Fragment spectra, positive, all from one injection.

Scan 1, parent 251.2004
55.055, 9% (C4H7+ (C12H20O2 lost))
57.071, 23% (C4H9+ (C12H18O2 lost))
59.050, 9% (C3H7O+ (C13H20O lost))
67.055, 12% (C5H7+ (C11H20O2 lost))
69.071, 24% (C5H9+ (C11H18O2 lost))
81.070, 38% (C6H9+ (C10H18O2 lost))
83.086, 11% (C6H11+ (C10H16O2 lost))
93.070, 13% (C7H9+ (C9H18O2 lost))
95.086, 44% (C7H11+ (C9H16O2 lost))
97.101, 14% (C7H13+ (C9H14O2 lost))
105.070, 9% (C8H9+ (C8H18O2 lost))
107.086, 19% (C8H11+ (C8H16O2 lost))
109.101, 41% (C8H13+ (C8H14O2 lost))
119.085, 12% (C9H11+ (C7H16O2 lost))
121.101, 20%
123.117, 11%
135.117, 14%
137.132, 10% (C10H17+ (C6H10O2 lost))
141.054, 13%
147.117, 9%
149.132, 8% (C11H17+ (C5H10O2 lost))
155.085, 49%
159.116, 14%
169.101, 15%
173.132, 10%
183.117, 12%
191.180, 100% (C14H23+ (C2H4O2 lost))
192.183, 18%
195.117, 11%
197.115, 11%
197.133, 26%
209.132, 24%
211.147, 42%
215.179, 10% (C16H23+ (2 H2O lost))
225.041, 8%
233.190, 10% (C16H25O+ (H2O lost))
-> C16H27O2+; most likely C16H26O2 as [M+H]+. No structure assigned. Estimated probability 0.74. Retention time: 0.2 min.
Candidates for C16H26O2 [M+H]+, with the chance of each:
0.12 Sclareolide, CC1(C)CCCC2(C)C1CCC1(C)OC(=O)CC12
0.07 CC1CCC2C(C)(C)CCCC23OC(=O)CC13C
0.05 CC1CCC2C(C)(C)CCCC23CC(=O)OC13C
0.04 CC1CC2C(C)(C)CCCC2(C)C2CC(=O)OC12
0.72 none of these

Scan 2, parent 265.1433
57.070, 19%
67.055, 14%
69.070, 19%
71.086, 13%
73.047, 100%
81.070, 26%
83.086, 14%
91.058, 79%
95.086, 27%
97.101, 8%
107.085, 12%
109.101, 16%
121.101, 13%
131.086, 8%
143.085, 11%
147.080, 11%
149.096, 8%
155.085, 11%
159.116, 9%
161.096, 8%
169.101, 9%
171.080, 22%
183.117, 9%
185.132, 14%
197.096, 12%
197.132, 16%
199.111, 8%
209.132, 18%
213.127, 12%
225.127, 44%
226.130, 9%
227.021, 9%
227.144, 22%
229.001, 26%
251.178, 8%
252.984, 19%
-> Tentative composition C15H21O4+. Some main peaks are unassigned, so the spectrum may be mixed. Retention time: 0.2 min.

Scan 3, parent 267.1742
57.070, 22% (C4H9+)
67.055, 15% (C5H7+)
69.071, 17% (C5H9+ (C14H14O lost))
71.086, 9% (C5H11+ (C14H12O lost))
73.047, 100%
81.070, 25% (C6H9+ (C13H14O lost))
83.086, 12% (C6H11+ (C13H12O lost))
85.065, 10% (C5H9O+ (C14H14 lost))
91.058, 74%
95.086, 21% (C7H11+ (C12H12O lost))
107.086, 12% (C8H11+ (C11H12O lost))
109.102, 18% (C8H13+ (C11H10O lost))
143.085, 10% (C11H11+ (C8H12O lost))
147.080, 12% (C10H11O+ (C9H12 lost))
147.117, 9%
155.085, 14% (C12H11+ (C7H12O lost))
157.101, 9% (C12H13+ (C7H10O lost))
159.118, 9%
171.081, 16% (C12H11O+ (C7H12 lost))
171.117, 10% (C13H15+ (C6H8O lost))
181.101, 10% (C14H13+ (C5H10O lost))
183.117, 12% (C14H15+ (C5H8O lost))
185.133, 12% (C14H17+ (C5H6O lost))
187.111, 10% (C13H15O+ (C6H8 lost))
197.132, 10% (C15H17+ (C4H6O lost))
207.117, 10% (C16H15+ (C3H8O lost))
209.133, 24% (C16H17+ (C3H6O lost))
213.127, 19% (C15H17O+ (C4H6 lost))
224.277, 10%
225.128, 37% (C16H17O+ (C3H6 lost))
226.133, 11%
227.143, 17% (C16H19O+ (C3H4 lost))
229.001, 24%
252.984, 12%
265.020, 16%
267.174, 26% (precursor)
-> Tentative composition C19H23O+. The call may need more than this one scan. Estimated probability 0.79. Retention time: 0.4 min.

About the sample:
Source given for the study: environmental samples
MS platform: Q Exactive HF
Preparation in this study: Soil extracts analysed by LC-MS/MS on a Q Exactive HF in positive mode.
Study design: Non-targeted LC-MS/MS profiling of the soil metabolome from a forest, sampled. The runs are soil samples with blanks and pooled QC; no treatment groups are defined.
Material: forest soil
Setting: forest
Method: positive mode LC-MS/MS, Q Exactive HF
Study: Tuebingen Forest Soil Meta-Metabolome
